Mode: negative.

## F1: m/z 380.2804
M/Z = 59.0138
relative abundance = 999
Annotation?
Ion formula probably C22H38NO4-. Estimated probability 0.58. CE 27.5.
Peak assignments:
- 59.0138 C2H3O2-

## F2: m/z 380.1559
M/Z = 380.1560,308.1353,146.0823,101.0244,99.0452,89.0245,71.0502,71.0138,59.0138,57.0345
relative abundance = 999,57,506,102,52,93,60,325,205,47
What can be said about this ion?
Tentatively CC(C)(COC1OC(CO)C(O)C(O)C1O)C(O)C(=O)NCCC(=O)O or a related isomer (C15H27NO10, [M-H]-). Class: Fatty Acyls. Estimated probability 0.70. CE 27.5.
Peak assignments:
- 380.1560 C15H26NO10- (precursor)
- 308.1353 C12H22NO8- (C3H4O2 lost)
- 146.0823 C6H12NO3-
- 101.0244 C4H5O3-
- 99.0452 C5H7O2-
- 89.0245 C3H5O3-
- 71.0502 C4H7O-
- 71.0138 C3H3O2-
- 59.0138 C2H3O2-
- 57.0345 C3H5O-
Possible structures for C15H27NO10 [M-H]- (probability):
- CC(C)(COC1OC(CO)C(O)C(O)C1O)C(O)C(=O)NCCC(=O)O (0.70)
- other (0.30)

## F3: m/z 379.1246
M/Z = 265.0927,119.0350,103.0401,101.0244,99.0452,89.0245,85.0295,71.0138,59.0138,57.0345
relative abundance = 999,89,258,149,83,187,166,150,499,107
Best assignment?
Ion formula probably C15H23O11-. Estimated probability 0.88. CE 27.5.
Peak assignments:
- 265.0927 C10H17O8- (C5H6O3 lost)
- 119.0350 C4H7O4-
- 103.0401 C4H7O3-
- 101.0244 C4H5O3-
- 99.0452 C5H7O2-
- 89.0245 C3H5O3-
- 85.0295 C4H5O2-
- 71.0138 C3H3O2-
- 59.0138 C2H3O2-
- 57.0345 C3H5O-

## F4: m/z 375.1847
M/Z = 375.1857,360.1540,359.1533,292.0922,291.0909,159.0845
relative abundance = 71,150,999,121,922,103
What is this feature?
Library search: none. Tentative formulas, best first: C20H28N2O3P- (55% of fragment height); C21H28ClN2O2- (53% of fragment height). CE 27.5.

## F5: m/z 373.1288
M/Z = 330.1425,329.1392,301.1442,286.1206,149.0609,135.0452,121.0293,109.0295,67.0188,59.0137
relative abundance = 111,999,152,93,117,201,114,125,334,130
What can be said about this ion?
Ion formula probably C20H21O7-. CE 27.5.

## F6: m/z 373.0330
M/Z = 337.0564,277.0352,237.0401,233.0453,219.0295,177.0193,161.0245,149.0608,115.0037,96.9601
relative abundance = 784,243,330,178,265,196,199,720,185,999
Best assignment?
C15H14ClO9-; most likely C15H14O9 as [M+Cl]-. No structure assigned. Estimated probability 0.77. CE 27.5.
Peak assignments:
- 337.0564 C15H13O9- (HCl lost)
- 277.0352 C13H9O7- (C2H5ClO2 lost)
- 233.0453 C12H9O5- (C3H5ClO4 lost)
- 177.0193 C9H5O4- (C6H9ClO5 lost)
- 161.0245 C9H5O3-
- 149.0608 C9H9O2-
- 115.0037 C4H3O4-
Possible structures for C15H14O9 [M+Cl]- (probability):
- O=C1CC(c2ccc(O)c(O)c2)C2(O1)C(=O)OC1C(O)COC12O (in silico) (0.07)
- O=C1CC(c2cc(O)cc(O)c2)C2(O1)C(=O)OC1C(O)COC12O (0.06)
- O=C1CC(c2ccc(O)c(O)c2)C2(O1)C(=O)OC(C(O)CO)C2=O (in silico) (0.04)
- other (0.83)

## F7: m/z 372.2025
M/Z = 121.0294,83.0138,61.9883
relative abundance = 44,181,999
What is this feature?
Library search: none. Tentative formulas, best first: C18H30NO7- (62% of fragment height). If C18H30NO7-: peaks explained: 121.0294 C7H5O2-, 83.0138 C4H3O2-. CE 27.5.

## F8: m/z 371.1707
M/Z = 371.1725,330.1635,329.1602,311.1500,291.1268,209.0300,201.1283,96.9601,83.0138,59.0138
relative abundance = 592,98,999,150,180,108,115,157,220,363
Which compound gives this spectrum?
Ion formula probably C18H27O8-. CE 27.5.

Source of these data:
Source given for the study: Melia azedarach
MS platform: Q Exactive
Data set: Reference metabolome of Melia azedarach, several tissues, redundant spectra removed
